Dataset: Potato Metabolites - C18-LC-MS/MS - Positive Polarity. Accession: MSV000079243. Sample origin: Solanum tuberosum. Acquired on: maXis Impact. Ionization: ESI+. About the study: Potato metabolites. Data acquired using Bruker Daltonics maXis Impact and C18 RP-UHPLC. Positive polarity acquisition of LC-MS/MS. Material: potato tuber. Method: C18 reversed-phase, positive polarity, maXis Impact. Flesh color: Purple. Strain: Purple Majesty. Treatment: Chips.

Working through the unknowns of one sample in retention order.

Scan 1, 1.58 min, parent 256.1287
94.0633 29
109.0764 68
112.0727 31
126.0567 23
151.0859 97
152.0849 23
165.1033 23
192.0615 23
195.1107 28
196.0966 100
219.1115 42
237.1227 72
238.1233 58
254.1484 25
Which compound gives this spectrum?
Assigned ions: 196.0966 C10H14NO3+, 151.0859 C8H11N2O+, 109.0764 C6H9N2+. Best ion formula, uncertain: C11H18N3O4+.

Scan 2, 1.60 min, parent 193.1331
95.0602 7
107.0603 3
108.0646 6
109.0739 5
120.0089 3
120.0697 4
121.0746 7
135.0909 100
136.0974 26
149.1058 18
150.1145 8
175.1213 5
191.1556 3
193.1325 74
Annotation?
Ion C11H17N2O+, likely [M+H]+ of C11H16N2O; structure open. This scan alone may not settle the call. Estimated probability 0.83.

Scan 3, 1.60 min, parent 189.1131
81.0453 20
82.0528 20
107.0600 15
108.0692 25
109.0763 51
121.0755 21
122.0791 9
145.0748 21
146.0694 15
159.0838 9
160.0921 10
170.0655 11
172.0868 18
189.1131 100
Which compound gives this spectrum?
Precursor loses NH3 to 172.0868. Best ion formula, uncertain: C10H13N4+. Estimated probability 0.63.

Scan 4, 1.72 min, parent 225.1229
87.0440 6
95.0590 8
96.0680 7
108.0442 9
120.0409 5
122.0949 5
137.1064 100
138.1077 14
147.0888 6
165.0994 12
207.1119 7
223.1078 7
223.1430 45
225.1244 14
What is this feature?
Ion C11H17N2O3+, likely [M+H]+ of C11H16N2O3; structure open. Estimated probability 0.81.

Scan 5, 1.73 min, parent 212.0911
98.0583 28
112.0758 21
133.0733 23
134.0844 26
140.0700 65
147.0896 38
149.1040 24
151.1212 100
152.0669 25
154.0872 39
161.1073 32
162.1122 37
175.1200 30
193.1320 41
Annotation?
Peaks explained: 154.0872 C8H12NO2+, 140.0700 C7H10NO2+, 112.0758 C6H10NO+. Best ion formula, uncertain: C10H14NO4+. Some main peaks are unassigned, so the spectrum may be mixed.

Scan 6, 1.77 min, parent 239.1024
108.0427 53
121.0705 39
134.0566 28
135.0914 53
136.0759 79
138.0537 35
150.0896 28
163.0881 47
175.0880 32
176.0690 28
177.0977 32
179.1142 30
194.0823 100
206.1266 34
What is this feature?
Fragments: 194.0823 C10H12NO3+, 138.0537 C7H8NO2+, 136.0759 C8H10NO+, 135.0914 C8H11N2+. Ion C11H15N2O4+, likely [M+H]+ of C11H14N2O4; structure open.

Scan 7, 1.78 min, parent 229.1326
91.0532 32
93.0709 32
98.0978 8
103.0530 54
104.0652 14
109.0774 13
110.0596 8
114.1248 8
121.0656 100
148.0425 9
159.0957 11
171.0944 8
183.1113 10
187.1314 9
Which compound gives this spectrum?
Best ion formula, uncertain: C14H17N2O+. Estimated probability 0.63.
Ranked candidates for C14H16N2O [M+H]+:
  4-[2-(pyridin-4-ylmethylamino)ethyl]phenol, Oc1ccc(CCNCc2ccncc2)cc1 (0.14)
  4-[2-(pyridin-2-ylmethylamino)ethyl]phenol, Oc1ccc(CCNCc2ccccn2)cc1 (0.09)
  other (0.77)

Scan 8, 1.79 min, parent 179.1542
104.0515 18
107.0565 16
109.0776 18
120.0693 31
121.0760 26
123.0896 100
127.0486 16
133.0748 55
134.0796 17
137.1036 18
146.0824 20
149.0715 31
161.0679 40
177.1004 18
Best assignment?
Ion C11H19N2+, likely [M+H]+ of C11H18N2; structure open. Some main peaks are unassigned, so the spectrum may be mixed.

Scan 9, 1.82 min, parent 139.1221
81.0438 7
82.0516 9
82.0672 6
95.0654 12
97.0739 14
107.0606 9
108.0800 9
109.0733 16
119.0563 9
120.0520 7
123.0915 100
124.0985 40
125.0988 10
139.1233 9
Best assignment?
Best ion formula, uncertain: C8H15N2+. The call may need more than this one scan. Estimated probability 0.64.

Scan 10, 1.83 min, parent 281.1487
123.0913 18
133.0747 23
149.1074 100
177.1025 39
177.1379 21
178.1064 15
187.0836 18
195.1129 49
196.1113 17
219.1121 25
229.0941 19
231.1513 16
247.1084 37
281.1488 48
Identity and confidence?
Precursor loses C5H8O4 to 149.1074. Best ion formula, uncertain: C14H21N2O4+. This scan alone may not settle the call. Estimated probability 0.68.
Ranked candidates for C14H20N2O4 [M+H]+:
  2-(4-aminopentanoylamino)-3-(4-hydroxyphenyl)propanoic acid, CC(N)CCC(=O)NC(Cc1ccc(O)cc1)C(=O)O (0.05)
  2-(3-aminopentanoylamino)-3-(4-hydroxyphenyl)propanoic acid, CCC(N)CC(=O)NC(Cc1ccc(O)cc1)C(=O)O (0.03)
  CC(C)(N)CC(=O)NC(Cc1ccc(O)cc1)C(=O)O (0.03)
  other (0.89)

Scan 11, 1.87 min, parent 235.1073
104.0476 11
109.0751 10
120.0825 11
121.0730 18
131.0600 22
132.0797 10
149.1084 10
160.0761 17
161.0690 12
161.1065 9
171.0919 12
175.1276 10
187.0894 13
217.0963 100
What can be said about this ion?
Precursor loses H2O to 217.0963, CH2O2 + H2O to 171.0919, C2H5NO2 to 160.0761. Tentatively RH-1, CC1=C(N2CC2)C(=O)C(CO)=C(N2CC2)C1=O (C12H14N2O3, [M+H]+). Estimated probability 0.50.
Ranked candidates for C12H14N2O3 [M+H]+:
  RH-1, CC1=C(N2CC2)C(=O)C(CO)=C(N2CC2)C1=O (0.50)
  CN1C=C(CO)C2C(=O)C(N3CC3)=CC(=O)C21 (0.09)
  other (0.41)

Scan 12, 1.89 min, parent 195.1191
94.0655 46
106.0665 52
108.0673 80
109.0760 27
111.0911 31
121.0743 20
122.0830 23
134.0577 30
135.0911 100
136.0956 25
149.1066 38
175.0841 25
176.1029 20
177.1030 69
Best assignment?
Small ions: 111.0911 C6H11N2+. No formula scored well. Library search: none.

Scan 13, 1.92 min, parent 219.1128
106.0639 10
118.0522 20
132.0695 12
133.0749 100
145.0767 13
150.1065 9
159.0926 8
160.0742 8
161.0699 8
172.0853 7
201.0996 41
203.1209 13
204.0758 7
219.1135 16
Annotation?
Ion C12H15N2O2+, likely [M+H]+ of C12H14N2O2; structure open. Estimated probability 0.84.

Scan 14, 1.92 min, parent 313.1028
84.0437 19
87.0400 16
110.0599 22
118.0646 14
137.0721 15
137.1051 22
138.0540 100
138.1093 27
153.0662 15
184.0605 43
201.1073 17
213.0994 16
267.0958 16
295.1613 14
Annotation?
Precursor loses CH2O2 to 267.0958, C5H7NO3 to 184.0605, C6H8O6 to 137.0721. Ion C13H17N2O7+, likely [M+H]+ of C13H16N2O7; structure open. This scan alone may not settle the call. Estimated probability 0.75.
Ranked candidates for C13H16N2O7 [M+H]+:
  O=C(Nc1ccccc1)ON=C1OC(CO)C(O)C(O)C1O (0.27)
  other (0.73)

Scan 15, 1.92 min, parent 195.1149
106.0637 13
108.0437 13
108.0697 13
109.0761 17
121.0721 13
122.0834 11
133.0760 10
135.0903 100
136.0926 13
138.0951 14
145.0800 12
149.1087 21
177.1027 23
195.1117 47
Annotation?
Precursor loses CH2O2 to 149.1087. No formula scored well. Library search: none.

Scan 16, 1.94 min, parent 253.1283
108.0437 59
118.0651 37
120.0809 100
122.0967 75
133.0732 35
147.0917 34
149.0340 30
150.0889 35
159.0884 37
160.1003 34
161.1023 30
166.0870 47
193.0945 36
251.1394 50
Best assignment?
Small ions: 122.0967 C8H12N+, 120.0809 C8H10N+, 118.0651 C8H8N+. Candidate ion formulas, none certain: C11H17N4O3+, score 0.10. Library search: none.

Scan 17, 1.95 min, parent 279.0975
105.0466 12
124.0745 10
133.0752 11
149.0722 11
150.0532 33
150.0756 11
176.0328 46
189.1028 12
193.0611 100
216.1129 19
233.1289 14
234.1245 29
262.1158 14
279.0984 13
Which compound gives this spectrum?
Fragment formulas: 193.0611 C9H9N2O3+, 176.0328 C9H6NO3+. Best ion formula, uncertain: C13H15N2O5+. Estimated probability 0.60.

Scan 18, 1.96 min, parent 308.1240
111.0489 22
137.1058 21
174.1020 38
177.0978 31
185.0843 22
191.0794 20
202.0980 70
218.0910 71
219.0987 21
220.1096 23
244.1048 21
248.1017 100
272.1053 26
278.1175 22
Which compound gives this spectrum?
Precursor loses C2H4O2 to 248.1017. Candidate ion formulas, none certain: C14H18N3O5+, score 0.47. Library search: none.

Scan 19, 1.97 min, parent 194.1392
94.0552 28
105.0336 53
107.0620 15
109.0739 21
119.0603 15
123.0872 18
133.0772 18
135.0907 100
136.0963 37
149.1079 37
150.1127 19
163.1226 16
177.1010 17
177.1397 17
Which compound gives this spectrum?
Small ions: 163.1226 C10H15N2+, 150.1127 C6H16NO3+. No formula scored well. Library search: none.

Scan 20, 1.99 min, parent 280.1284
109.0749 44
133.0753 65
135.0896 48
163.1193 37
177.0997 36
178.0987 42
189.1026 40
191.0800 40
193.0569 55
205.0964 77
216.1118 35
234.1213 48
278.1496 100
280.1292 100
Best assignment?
Precursor loses CH2O2 + H2O to 216.1118, C2H5NO2 to 205.0964. Best ion formula, uncertain: C13H18N3O4+. This scan alone may not settle the call. Estimated probability 0.68.

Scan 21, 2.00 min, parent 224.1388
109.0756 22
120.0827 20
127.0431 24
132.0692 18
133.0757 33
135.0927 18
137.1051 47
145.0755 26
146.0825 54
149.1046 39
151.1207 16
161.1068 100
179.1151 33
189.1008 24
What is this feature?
Precursor loses H2O + NH3 to 189.1008, C3H9NO2 to 133.0757. Small ions: 161.1068 C10H13N2+, 133.0757 C8H9N2+, 109.0756 C6H9N2+. No formula scored well. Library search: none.

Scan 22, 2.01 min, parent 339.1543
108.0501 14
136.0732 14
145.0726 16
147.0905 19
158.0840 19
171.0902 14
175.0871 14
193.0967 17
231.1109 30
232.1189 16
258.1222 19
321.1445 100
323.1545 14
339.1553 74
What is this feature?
Precursor loses H2O to 321.1445, C6H10O4 to 193.0967, C8H13NO5 to 136.0732. Ion C16H23N2O6+, likely [M+H]+ of C16H22N2O6; structure open. This scan alone may not settle the call. Estimated probability 0.71.

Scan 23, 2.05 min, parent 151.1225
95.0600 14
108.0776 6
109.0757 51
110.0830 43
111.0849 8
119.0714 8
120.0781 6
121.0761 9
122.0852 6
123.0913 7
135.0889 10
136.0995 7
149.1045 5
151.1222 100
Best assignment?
Precursor loses C2H4 to 123.0913, C3H6 to 109.0757, C4H8 to 95.0600. Assigned ions: 109.0757 C6H9N2+, 95.0600 C5H7N2+. Ion C9H15N2+, likely [M+H]+ of C9H14N2; structure open. Estimated probability 0.87.

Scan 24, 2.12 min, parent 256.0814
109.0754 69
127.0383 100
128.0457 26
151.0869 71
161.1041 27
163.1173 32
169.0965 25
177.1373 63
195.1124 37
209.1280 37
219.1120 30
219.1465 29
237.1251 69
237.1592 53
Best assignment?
Precursor loses C5H7NO3 to 127.0383. Best ion formula, uncertain: C11H14NO6+. Some main peaks are unassigned, so the spectrum may be mixed.

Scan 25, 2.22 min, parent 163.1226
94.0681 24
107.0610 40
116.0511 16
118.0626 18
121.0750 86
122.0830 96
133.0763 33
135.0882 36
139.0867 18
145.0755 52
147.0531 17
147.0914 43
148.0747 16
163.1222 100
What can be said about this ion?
Precursor loses C3H6 to 121.0750, C4H8 to 107.0610. Best ion formula, uncertain: C10H15N2+.

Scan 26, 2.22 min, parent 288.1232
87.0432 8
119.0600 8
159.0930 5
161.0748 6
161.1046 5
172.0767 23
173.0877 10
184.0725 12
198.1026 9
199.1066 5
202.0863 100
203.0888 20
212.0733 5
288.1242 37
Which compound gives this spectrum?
Fragment formulas: 202.0863 C12H12NO2+, 172.0767 C11H10NO+. Ion C16H18NO4+, likely [M+H]+ of C16H17NO4; structure open. Estimated probability 0.83.
Ranked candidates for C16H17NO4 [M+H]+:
  C=COc1ccc2c(C)cc(=O)n(CC3OCCO3)c2c1 (0.14)
  flexinine, OC1CC2N3CCC2(c2cc4c(cc2C3)OCO4)C2OC12 (0.07)
  other (0.79)

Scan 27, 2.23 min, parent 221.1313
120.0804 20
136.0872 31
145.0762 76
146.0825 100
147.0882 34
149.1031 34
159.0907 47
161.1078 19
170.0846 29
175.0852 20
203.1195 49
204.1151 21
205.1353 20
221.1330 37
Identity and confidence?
Precursor loses H2O to 203.1195. No formula scored well. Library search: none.

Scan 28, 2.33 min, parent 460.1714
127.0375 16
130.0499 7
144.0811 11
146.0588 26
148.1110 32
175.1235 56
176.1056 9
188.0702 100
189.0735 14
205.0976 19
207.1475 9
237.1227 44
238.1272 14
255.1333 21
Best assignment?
Best ion formula, uncertain: C22H26N3O8+. Estimated probability 0.51.

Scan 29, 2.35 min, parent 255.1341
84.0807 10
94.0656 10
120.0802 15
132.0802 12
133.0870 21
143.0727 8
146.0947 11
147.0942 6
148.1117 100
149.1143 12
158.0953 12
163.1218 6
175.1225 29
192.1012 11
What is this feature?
Assigned ions: 175.1225 C11H15N2+, 148.1117 C10H14N+, 133.0870 C6H13O3+, 120.0802 C8H10N+. Ion C12H19N2O4+, likely [M+H]+ of C12H18N2O4; structure open. Estimated probability 0.88.
Ranked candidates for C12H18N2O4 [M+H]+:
  pyrraline, NC(CCCCn1c(C=O)ccc1CO)C(=O)O (0.30)
  other (0.70)
